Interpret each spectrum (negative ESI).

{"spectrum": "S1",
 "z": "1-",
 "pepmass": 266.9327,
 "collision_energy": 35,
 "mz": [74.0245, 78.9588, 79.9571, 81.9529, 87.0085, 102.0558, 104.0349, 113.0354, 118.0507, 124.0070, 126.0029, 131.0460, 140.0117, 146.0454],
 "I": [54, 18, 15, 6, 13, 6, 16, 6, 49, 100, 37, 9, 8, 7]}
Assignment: No formula scored well. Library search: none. The spectrum may be mixed. It comes off at 40 s.

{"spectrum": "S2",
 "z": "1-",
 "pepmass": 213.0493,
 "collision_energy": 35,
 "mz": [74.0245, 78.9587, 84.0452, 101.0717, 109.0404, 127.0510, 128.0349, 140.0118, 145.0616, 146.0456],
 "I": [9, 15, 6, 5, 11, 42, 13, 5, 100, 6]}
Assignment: [M-H+HCOONa]- of C5H10N2O3, probably Glutamine, NC(=O)CCC(N)C(=O)O. This ion alone may not settle the call. It comes off at 41 s.
Peak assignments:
146.0456: C5H8NO4-
145.0616: C5H9N2O3-
128.0349: C5H6NO3-
127.0510: C5H7N2O2- (piece *C(=O)C(N)CCC(N)=O)
109.0404: C5H5N2O-
101.0717: C4H9N2O- (piece *C(N)CCC(N)=O)
84.0452: C4H6NO-
74.0245: C2H4NO2- glycinate

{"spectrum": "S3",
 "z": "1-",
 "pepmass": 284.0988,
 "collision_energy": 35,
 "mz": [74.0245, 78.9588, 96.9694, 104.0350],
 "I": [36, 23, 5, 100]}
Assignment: Best ion formula, uncertain: C9H18NO9-. It comes off at 41 s.
Ranked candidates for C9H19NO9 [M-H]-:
NC(CO)C(=O)OC(O)C(O)C(O)C(O)C(O)CO (in silico), p=0.15
something else, p=0.85
Peak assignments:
104.0350: C3H6NO3-
74.0245: C2H4NO2-

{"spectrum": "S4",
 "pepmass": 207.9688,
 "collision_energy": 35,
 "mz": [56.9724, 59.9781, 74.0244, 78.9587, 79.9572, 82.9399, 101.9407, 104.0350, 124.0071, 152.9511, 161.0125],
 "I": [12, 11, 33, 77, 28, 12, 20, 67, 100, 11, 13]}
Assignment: No formula scored well. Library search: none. The spectrum may be mixed. It comes off at 41 s.

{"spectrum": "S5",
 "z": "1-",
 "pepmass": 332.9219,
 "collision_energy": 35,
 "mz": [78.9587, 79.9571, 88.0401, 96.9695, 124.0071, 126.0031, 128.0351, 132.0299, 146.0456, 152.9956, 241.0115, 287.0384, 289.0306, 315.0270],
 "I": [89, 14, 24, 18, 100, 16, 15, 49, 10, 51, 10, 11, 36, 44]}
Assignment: No formula scored well. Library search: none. It comes off at 42 s.

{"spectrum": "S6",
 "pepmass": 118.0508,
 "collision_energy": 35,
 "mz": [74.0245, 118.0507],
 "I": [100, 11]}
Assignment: [M-H]- of C4H9NO3, probably threonine, CC(O)C(N)C(=O)O. Likely class: Carboxylic acids and derivatives. It comes off at 42 s.
Ranked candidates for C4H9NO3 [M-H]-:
threonine, CC(O)C(N)C(=O)O, p=0.89
something else, p=0.11
Peak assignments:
118.0507: C4H8NO3- (precursor)
74.0245: C2H4NO2- glycinate

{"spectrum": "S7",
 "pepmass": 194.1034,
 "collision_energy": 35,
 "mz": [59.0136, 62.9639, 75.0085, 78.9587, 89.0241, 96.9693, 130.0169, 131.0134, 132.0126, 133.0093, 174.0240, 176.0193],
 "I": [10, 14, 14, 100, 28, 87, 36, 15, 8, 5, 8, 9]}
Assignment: No formula scored well. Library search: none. It comes off at 42 s.

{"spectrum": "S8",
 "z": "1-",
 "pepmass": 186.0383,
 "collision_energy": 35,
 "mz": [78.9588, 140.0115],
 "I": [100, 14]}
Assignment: Best ion formula, uncertain: C5H9NNaO5-. This ion alone may not settle the call. Much of the strong signal is not assigned to this ion. It comes off at 42 s.

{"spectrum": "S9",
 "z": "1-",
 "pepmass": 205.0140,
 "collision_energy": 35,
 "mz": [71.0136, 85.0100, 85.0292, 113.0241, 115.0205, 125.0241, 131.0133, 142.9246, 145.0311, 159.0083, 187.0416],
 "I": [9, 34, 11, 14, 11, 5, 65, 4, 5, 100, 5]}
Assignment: Likely inorganic or metal-containing ion. This scan alone may not settle the call. It comes off at 42 s.

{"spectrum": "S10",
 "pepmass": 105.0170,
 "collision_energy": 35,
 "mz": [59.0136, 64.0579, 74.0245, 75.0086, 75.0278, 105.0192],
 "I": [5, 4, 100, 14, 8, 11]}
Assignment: Best ion formula, uncertain: C3H5O4-. Much of the strong signal is not assigned to this ion. It comes off at 43 s.

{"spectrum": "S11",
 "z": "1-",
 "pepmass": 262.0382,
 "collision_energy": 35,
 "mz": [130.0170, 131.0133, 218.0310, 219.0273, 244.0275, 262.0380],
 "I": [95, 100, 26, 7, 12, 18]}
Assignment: Likely metal adduct ion. It comes off at 43 s.

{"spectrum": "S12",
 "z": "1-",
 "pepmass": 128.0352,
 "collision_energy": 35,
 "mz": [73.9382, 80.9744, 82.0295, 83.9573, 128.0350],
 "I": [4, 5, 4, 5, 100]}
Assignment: Best ion formula, uncertain: C5H6NO3-. Possibly formed in the source. It comes off at 43 s.

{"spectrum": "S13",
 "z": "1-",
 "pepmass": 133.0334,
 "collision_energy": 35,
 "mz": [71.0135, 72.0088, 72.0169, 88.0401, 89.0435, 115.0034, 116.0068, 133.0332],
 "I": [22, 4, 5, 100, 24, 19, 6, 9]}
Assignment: [M-H]- of C4H7NO4; probably Aspartic acid, NC(CC(=O)O)C(=O)O or a near isomer. What was isolated is the M+1 isotope of that ion. It comes off at 43 s.

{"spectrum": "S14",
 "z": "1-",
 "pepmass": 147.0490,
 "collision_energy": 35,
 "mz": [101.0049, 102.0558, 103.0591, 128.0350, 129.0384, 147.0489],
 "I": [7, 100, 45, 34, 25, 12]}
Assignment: [M-H]- of C5H9NO4, probably glutamic acid, NC(CCC(=O)O)C(=O)O. What was isolated is the M+1 isotope of that ion. It comes off at 43 s.

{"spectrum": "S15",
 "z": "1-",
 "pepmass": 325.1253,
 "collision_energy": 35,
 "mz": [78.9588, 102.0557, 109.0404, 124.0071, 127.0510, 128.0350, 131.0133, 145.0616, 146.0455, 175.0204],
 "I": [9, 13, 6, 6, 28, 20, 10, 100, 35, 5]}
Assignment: Precursor loses C6H12O6 to 145.0616. No formula scored well. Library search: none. It comes off at 43 s.

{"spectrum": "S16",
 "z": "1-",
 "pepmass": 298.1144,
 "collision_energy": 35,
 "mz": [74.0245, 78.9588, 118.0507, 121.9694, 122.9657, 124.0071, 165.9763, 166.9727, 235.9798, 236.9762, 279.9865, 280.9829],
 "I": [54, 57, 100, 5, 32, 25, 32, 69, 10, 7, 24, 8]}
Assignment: Composition C10H20NO9-; not identified further. This scan alone may not settle the call. Much of the strong signal is not assigned to this ion. It comes off at 43 s.

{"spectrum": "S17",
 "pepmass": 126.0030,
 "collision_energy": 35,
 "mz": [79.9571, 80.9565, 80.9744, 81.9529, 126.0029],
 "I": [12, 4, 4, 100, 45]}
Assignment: Likely inorganic or metal-containing ion. It comes off at 43 s.

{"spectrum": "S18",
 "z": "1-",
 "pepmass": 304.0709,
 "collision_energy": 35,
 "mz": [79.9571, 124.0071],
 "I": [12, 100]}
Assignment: Best ion formula, uncertain: C8H18NO9S-. This ion alone may not settle the call. The spectrum may be mixed. It comes off at 44 s.
Peak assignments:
124.0071: C2H6NO3S-

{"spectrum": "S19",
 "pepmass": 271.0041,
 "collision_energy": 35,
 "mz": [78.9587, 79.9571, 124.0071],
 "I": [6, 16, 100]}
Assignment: Best ion formula, uncertain: C4H12N2NaO6S2-. This ion alone may not settle the call. The spectrum may be mixed. It comes off at 44 s.
Peak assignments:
124.0071: C2H6NO3S-

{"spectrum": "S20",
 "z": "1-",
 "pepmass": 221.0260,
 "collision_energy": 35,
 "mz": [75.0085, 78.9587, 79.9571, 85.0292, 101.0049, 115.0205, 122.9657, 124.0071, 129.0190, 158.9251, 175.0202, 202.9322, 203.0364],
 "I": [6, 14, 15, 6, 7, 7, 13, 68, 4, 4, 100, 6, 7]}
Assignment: Precursor loses CH2O2 to 175.0202. No formula scored well. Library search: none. It comes off at 44 s.

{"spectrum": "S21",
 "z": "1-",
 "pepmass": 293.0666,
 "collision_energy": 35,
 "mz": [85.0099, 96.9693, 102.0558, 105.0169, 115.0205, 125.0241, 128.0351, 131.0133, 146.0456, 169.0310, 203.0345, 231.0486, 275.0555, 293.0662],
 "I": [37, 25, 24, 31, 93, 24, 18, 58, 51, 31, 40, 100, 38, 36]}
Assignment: Precursor loses H2O to 275.0555, C6H10O5 to 131.0133. No formula scored well. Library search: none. It comes off at 44 s.

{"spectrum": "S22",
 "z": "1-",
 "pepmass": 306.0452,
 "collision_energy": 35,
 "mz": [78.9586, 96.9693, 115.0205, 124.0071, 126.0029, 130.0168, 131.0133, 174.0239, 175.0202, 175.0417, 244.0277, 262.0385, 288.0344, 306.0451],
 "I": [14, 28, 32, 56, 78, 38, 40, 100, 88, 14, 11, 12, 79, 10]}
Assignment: Precursor loses H2O to 288.0344. No formula scored well. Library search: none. It comes off at 44 s.

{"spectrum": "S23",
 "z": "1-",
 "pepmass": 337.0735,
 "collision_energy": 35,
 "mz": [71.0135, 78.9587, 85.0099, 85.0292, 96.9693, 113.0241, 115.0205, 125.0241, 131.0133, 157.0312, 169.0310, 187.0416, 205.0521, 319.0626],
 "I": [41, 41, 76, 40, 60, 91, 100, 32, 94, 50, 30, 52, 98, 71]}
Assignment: Precursor loses H2O to 319.0626. No formula scored well. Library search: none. It comes off at 45 s.

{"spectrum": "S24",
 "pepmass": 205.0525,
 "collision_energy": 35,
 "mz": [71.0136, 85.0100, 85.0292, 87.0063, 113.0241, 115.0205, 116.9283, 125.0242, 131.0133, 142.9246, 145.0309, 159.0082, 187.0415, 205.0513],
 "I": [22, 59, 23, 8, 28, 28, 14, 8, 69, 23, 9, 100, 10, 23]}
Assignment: Best ion formula, uncertain: C11H9O4-. The spectrum may be mixed. It comes off at 45 s.
Peak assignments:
205.0513: C11H9O4- (precursor)
125.0242: C6H5O3-
113.0241: C5H5O3-
85.0292: C4H5O2-
71.0136: C3H3O2-

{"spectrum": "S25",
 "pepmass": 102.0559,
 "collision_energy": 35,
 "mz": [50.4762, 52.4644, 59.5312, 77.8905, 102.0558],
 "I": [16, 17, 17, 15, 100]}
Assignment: Composition C4H8NO2-; not identified further. Possibly formed in the source. It comes off at 45 s.

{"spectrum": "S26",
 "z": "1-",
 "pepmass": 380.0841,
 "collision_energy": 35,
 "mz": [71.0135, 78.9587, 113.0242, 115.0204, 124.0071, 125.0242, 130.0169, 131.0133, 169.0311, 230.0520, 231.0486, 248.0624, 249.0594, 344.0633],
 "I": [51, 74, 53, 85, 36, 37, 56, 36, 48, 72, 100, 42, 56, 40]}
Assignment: Tentative formulas, best first: C16H19N3O4PS- (score 0.24, explains 91%). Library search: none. It comes off at 45 s.

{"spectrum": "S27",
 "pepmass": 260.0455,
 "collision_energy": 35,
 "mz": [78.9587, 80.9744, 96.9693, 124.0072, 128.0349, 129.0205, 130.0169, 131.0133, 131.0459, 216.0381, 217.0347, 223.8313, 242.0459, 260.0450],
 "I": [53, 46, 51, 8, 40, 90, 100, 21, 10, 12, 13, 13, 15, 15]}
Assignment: No formula scored well. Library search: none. It comes off at 45 s.

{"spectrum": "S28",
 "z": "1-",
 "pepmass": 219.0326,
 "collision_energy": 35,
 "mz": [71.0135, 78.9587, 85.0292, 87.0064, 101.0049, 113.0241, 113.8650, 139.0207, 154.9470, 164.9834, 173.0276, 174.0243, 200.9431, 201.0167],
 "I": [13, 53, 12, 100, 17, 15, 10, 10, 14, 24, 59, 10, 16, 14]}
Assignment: Precursor loses CH2O2 to 173.0276. No formula scored well. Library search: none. The spectrum may be mixed. It comes off at 45 s.

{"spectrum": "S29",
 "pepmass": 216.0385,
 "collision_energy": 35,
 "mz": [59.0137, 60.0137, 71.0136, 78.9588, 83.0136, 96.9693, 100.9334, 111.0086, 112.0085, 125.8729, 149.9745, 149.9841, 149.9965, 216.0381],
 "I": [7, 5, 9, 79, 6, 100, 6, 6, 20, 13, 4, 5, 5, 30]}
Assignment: No formula scored well. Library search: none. It comes off at 45 s.

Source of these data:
Species: Homo sapiens
Acquired on: Thermo Fusion Tribrid Orbitrap
Sample: treatment: before FMT-AID; clinical group: ulcerative colitis; material: colon biopsy; factor: Pre-FMT; chromatography: Reversed phase; ACQUITY UPLC CSH C18 (100 x 1 mm, 1.7 um)
Dataset: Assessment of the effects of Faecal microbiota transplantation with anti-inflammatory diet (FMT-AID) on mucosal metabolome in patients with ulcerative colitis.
